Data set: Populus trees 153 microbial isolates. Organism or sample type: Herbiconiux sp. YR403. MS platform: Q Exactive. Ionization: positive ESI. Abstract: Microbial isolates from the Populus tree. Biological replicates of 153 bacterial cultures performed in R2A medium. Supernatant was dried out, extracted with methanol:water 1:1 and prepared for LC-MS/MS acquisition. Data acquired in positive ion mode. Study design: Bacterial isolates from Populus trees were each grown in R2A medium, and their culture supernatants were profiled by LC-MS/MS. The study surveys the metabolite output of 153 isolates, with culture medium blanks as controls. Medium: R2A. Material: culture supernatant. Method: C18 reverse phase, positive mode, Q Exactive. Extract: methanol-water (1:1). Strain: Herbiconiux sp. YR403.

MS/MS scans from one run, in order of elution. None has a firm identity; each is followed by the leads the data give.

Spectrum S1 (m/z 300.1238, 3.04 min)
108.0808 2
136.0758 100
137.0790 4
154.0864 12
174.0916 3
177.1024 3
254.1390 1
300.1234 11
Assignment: Candidate ion formulas, none certain: C17H18NO4+ (score 0.51, explains 78%). Top candidate: [M+H]+ of C17H17NO4. If C17H18NO4+: peaks explained: 154.0864 C8H12NO2+, 136.0758 C8H10NO+.

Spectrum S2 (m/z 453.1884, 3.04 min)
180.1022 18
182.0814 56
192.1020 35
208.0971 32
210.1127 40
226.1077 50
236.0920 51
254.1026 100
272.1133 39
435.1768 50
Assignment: Candidate ion formulas, none certain: C21H29N2O9+ (score 0.51, explains 97%); C22H33N2O4S2+ (score 0.18, explains 100%). Top candidate: [M+H]+ of C21H28N2O9. If C21H29N2O9+: fragments: 435.1768 C21H27N2O8+, 272.1133 C12H18NO6+, 254.1026 C12H16NO5+, 236.0920 C12H14NO4+, 226.1077 C11H16NO4+, 210.1127 C11H16NO3+, 208.0971 C11H14NO3+, 192.1020 C11H14NO2+, 182.0814 C9H12NO3+, 180.1022 C10H14NO2+. Mass differences fit H2O to 435.1768.

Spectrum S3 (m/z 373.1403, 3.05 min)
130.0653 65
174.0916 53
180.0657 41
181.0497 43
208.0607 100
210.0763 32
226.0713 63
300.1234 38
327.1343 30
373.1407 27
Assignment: Likely formula C19H20N2O6 ([M+H]+, ion C19H21N2O6+).
Peak assignments: m/z 130.0653 C9H8N+ | m/z 174.0916 C11H12NO+ (C8H9NO5 lost) | m/z 180.0657 C9H10NO3+ (C10H11NO3 lost) | m/z 181.0497 C9H9O4+ (C10H12N2O2 lost) | m/z 208.0607 C10H10NO4+ (C9H11NO2 lost) | m/z 210.0763 C10H12NO4+ (C9H9NO2 lost) | m/z 226.0713 C10H12NO5+ (C9H9NO lost) | m/z 300.1234 C17H18NO4+ (C2H3NO2 lost) | m/z 327.1343 C18H19N2O4+ (CH2O2 lost) | m/z 373.1407 precursor

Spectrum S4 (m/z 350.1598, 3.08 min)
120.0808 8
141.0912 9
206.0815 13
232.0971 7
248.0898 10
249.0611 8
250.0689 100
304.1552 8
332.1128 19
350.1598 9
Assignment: Ion formula probably C18H24NO6+. This scan alone may not settle the call.

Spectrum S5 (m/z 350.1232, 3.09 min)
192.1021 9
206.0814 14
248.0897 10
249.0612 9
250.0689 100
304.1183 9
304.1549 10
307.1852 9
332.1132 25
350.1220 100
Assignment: Ion formula probably C17H20NO7+. This scan alone may not settle the call.

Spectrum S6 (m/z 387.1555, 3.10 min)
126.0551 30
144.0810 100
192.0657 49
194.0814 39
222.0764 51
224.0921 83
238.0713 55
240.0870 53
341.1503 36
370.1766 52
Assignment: Ion formula probably C20H23N2O6+.
Peak assignments: m/z 144.0810 C10H10N+ | m/z 192.0657 C10H10NO3+ (C10H13NO3 lost) | m/z 194.0814 C10H12NO3+ (C10H11NO3 lost) | m/z 222.0764 C11H12NO4+ (C9H11NO2 lost) | m/z 224.0921 C11H14NO4+ (C9H9NO2 lost) | m/z 238.0713 C11H12NO5+ (C9H11NO lost) | m/z 240.0870 C11H14NO5+ (C9H9NO lost) | m/z 341.1503 C19H21N2O4+ (CH2O2 lost)

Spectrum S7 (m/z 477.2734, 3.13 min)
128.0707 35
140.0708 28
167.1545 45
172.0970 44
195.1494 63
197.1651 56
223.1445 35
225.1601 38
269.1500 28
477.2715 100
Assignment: Candidate ion formulas, none certain: C29H37N2O4+ (score 0.27, explains 91%). By mass alone: 172.0970 C8H14NO3+, 167.1545 C10H19N2+, 140.0708 C7H10NO2+, 128.0707 C6H10NO2+.

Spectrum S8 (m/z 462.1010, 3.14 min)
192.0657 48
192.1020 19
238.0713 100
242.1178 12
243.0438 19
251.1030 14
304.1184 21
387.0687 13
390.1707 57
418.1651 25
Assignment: Mass differences fit C2H5NO2 to 387.0687.

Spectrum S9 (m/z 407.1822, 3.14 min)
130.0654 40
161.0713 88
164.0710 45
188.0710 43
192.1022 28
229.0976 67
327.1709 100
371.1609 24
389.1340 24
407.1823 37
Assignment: Candidate ion formulas, none certain: C20H27N2O7+ (score 0.84, explains 92%). Top candidate: [M+H]+ of C20H26N2O7. If C20H27N2O7+: fragment formulas: 371.1609 C20H23N2O5+, 327.1709 C19H23N2O3+, 229.0976 C13H13N2O2+, 192.1022 C11H14NO2+, 188.0710 C11H10NO2+, 164.0710 C9H10NO2+, 161.0713 C9H9N2O+, 130.0654 C9H8N+. Mass differences fit 2 H2O to 371.1609.

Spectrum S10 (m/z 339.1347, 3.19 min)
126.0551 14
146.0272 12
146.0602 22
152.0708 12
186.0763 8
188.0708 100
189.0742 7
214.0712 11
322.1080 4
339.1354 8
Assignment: Likely formula C19H18N2O4 ([M+H]+, ion C19H19N2O4+).
Peak assignments: m/z 146.0602 C9H8NO+ (C10H11NO3 lost) | m/z 152.0708 C8H10NO2+ (C11H9NO2 lost) | m/z 186.0763 C8H12NO4+ (C11H7N lost) | m/z 188.0708 C11H10NO2+ (C8H9NO2 lost) | m/z 339.1354 precursor

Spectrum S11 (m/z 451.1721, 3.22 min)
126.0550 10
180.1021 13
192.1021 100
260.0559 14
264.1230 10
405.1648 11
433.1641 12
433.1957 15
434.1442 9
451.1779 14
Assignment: Ion formula probably C21H27N2O9+.
Peak assignments: m/z 180.1021 C10H14NO2+ | m/z 192.1021 C11H14NO2+ | m/z 260.0559 C13H10NO5+ (C8H17NO4 lost) | m/z 264.1230 C14H18NO4+ (C7H9NO5 lost) | m/z 405.1648 C20H25N2O7+ (CH2O2 lost) | m/z 434.1442 C21H24NO9+ (NH3 lost)

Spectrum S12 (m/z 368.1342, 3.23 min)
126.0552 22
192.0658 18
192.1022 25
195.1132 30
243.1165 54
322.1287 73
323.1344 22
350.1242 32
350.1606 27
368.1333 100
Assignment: Ion formula probably C17H22NO8+.
Peak assignments: m/z 192.0658 C10H10NO3+ (C7H12O5 lost) | m/z 192.1022 C11H14NO2+ (C6H8O6 lost) | m/z 322.1287 C16H20NO6+ (CH2O2 lost) | m/z 350.1242 C17H20NO7+ (H2O lost) | m/z 368.1333 precursor

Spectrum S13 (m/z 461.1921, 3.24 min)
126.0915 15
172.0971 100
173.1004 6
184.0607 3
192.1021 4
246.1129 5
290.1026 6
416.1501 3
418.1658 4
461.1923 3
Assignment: Ion formula probably C23H29N2O8+. Another ion of the same compound would help confirm this.
Peak assignments: m/z 126.0915 C7H12NO+ | m/z 172.0971 C8H14NO3+ | m/z 246.1129 C14H16NO3+ | m/z 290.1026 C15H16NO5+ (C8H13NO3 lost) | m/z 461.1923 precursor

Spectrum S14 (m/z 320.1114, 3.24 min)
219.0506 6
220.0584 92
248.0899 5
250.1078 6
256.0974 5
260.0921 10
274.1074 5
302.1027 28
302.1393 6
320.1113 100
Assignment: Likely formula C14H19NO6 ([M+Na]+, ion C14H19NNaO6+). Another ion of the same compound would help confirm this.
Peak assignments: m/z 220.0584 C9H11NNaO4+ (C5H8O2 lost) | m/z 248.0899 C11H15NNaO4+ (C3H4O2 lost) | m/z 250.1078 C13H16NO4+ (CH3NaO2 lost) | m/z 260.0921 C14H14NO4+ (H5NaO2 lost) | m/z 320.1113 precursor

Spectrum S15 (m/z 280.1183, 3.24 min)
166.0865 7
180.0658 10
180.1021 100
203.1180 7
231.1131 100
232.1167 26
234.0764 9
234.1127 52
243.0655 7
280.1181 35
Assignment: Ion formula probably C14H18NO5+.
Peak assignments: m/z 166.0865 C9H12NO2+ (C5H6O3 lost) | m/z 180.0658 C9H10NO3+ (C5H8O2 lost) | m/z 180.1021 C10H14NO2+ (C4H4O3 lost) | m/z 234.0764 C12H12NO4+ (C2H6O lost) | m/z 234.1127 C13H16NO3+ (CH2O2 lost) | m/z 280.1181 precursor

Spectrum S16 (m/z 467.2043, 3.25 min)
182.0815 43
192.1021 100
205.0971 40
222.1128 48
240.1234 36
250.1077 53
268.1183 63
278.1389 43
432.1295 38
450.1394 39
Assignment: Not annotated.

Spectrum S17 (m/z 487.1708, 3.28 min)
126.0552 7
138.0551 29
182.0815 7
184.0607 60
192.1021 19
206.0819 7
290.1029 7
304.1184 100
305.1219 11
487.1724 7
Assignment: Ion formula probably C24H27N2O9+.
Peak assignments: m/z 138.0551 C7H8NO2+ | m/z 182.0815 C9H12NO3+ | m/z 184.0607 C8H10NO4+ | m/z 192.1021 C11H14NO2+ | m/z 206.0819 C11H12NO3+ | m/z 290.1029 C15H16NO5+ (C9H11NO4 lost) | m/z 304.1184 C16H18NO5+ (C8H9NO4 lost) | m/z 487.1724 precursor

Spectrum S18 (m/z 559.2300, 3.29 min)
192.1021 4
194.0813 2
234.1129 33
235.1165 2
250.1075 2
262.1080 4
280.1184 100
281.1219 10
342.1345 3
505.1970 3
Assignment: Ion formula probably C28H35N2O10+. Another ion of the same compound would help confirm this.
Peak assignments: m/z 192.1021 C11H14NO2+ | m/z 234.1129 C13H16NO3+ | m/z 262.1080 C14H16NO4+ | m/z 280.1184 C14H18NO5+

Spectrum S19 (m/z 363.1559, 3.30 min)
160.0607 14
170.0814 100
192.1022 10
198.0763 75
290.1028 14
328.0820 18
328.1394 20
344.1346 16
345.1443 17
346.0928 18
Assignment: Ion formula probably C18H23N2O6+.
Peak assignments: m/z 160.0607 C6H10NO4+ | m/z 170.0814 C8H12NO3+ (C10H11NO3 lost) | m/z 192.1022 C11H14NO2+ (C7H9NO4 lost) | m/z 198.0763 C9H12NO4+ (C9H11NO2 lost) | m/z 290.1028 C15H16NO5+ (C3H7NO lost) | m/z 345.1443 C18H21N2O5+ (H2O lost)

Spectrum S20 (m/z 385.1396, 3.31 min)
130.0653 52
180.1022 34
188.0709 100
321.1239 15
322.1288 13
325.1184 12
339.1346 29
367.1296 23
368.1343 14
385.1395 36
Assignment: Likely O=C(O)C(Cc1ccc(O)c(O)c1)NC(Cc1c[nH]c2ccccc12)C(=O)O or a close isomer (C20H20N2O6, [M+H]+).
Ranked candidates for C20H20N2O6 [M+H]+: O=C(O)C(Cc1ccc(O)c(O)c1)NC(Cc1c[nH]c2ccccc12)C(=O)O (0.50) | O=C(O)C1=CC(=CCC(Cc2c[nH]c3ccccc23)C(=O)O)CC(C(=O)O)N1 (in silico) (0.03) | other (0.47)
Peak assignments: m/z 130.0653 C9H8N+ | m/z 180.1022 C10H14NO2+ | m/z 188.0709 C11H10NO2+ (C9H11NO4 lost) | m/z 321.1239 C19H17N2O3+ (CH2O2 + H2O lost) | m/z 325.1184 C18H17N2O4+ (C2H4O2 lost) | m/z 339.1346 C19H19N2O4+ (CH2O2 lost) | m/z 367.1296 C20H19N2O5+ (H2O lost) | m/z 385.1395 precursor

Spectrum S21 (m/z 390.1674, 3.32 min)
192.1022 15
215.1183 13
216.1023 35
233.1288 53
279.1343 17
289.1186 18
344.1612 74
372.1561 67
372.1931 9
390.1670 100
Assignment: Candidate ion formulas, none certain: C19H24N3O6+ (score 0.52, explains 86%). Top candidate: [M+H]+ of C19H23N3O6. If C19H24N3O6+: assigned ions: 372.1561 C19H22N3O5+, 344.1612 C18H22N3O4+, 289.1186 C15H17N2O4+, 279.1343 C14H19N2O4+, 233.1288 C13H17N2O2+, 216.1023 C13H14NO2+, 215.1183 C13H15N2O+, 192.1022 C11H14NO2+. Mass differences fit H2O to 372.1561, CH2O2 to 344.1612.

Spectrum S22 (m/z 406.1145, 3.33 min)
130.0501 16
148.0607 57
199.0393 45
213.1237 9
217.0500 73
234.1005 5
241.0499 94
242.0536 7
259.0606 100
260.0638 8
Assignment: Candidate ion formulas, none certain: C13H26KN3O7P+ (score 0.08, explains 95%). By mass alone: 148.0607 C5H10NO4+, 130.0501 C5H8NO3+.

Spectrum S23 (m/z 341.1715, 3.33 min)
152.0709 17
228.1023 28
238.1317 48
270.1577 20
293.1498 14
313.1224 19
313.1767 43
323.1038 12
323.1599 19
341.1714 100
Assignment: Candidate ion formulas, none certain: C16H25N2O6+ (score 0.88, explains 89%). Top candidate: [M+H]+ of C16H24N2O6. If C16H25N2O6+: fragment formulas: 323.1599 C16H23N2O5+, 313.1767 C15H25N2O5+, 293.1498 C15H21N2O4+, 228.1023 C14H14NO2+, 152.0709 C8H10NO2+. Mass differences fit H2O to 323.1599, CO to 313.1767.

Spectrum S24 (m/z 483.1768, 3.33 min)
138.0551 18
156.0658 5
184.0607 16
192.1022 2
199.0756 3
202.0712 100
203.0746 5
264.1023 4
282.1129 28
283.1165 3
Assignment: Candidate ion formulas, none certain: C25H27N2O8+ (score 0.80, explains 92%). If C25H27N2O8+: fragment formulas: 282.1129 C17H16NO3+, 202.0712 C8H12NO5+, 184.0607 C8H10NO4+, 156.0658 C7H10NO3+, 138.0551 C7H8NO2+.

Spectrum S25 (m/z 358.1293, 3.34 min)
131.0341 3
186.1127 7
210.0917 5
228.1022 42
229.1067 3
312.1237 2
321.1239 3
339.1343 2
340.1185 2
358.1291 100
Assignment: Candidate ion formulas, none certain: C19H20NO6+ (score 0.84, explains 75%); C14H25NNaO6S+ (score 0.13, explains 78%). Top candidate: [M+H]+ of C19H19NO6. If C19H20NO6+: fragments: 340.1185 C19H18NO5+, 312.1237 C18H18NO4+, 228.1022 C14H14NO2+, 210.0917 C14H12NO+, 131.0341 C5H7O4+.

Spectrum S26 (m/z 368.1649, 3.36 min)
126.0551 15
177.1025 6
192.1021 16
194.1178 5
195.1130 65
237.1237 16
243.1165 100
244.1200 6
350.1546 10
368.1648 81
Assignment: Candidate ion formulas, none certain: C17H26N3O4S+ (score 0.15, explains 88%). Mass differences fit H2O to 350.1546.

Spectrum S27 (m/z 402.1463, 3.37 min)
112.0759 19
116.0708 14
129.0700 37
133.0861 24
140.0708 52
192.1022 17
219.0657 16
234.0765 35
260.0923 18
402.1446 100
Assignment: By mass alone: 140.0708 C7H10NO2+, 133.0861 C6H13O3+, 129.0700 C10H9+, 116.0708 C5H10NO2+, 112.0759 C6H10NO+. Often a marker: 133.0861 (polyethylene glycol unit); isomers are possible.

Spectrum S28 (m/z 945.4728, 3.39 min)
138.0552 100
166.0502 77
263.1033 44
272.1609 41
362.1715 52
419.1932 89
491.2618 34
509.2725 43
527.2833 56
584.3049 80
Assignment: By mass alone: 138.0552 C7H8NO2+.

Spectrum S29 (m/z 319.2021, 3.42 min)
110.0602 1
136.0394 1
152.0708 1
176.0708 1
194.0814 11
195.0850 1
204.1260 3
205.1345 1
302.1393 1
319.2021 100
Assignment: Candidate ion formulas, none certain: C18H27N2O3+ (score 0.76, explains 76%). Top candidate: [M+H]+ of C18H26N2O3. If C18H27N2O3+: fragment formulas: 205.1345 C12H17N2O+, 194.0814 C10H12NO3+, 176.0708 C10H10NO2+, 152.0708 C8H10NO2+, 136.0394 C7H6NO2+, 110.0602 C6H8NO+.

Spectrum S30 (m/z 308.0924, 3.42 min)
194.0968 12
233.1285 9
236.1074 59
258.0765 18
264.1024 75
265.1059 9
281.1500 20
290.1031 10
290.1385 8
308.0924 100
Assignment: Candidate ion formulas, none certain: C18H14NO4+ (score 0.42, explains 60%). Mass differences fit CO2 to 264.1024.
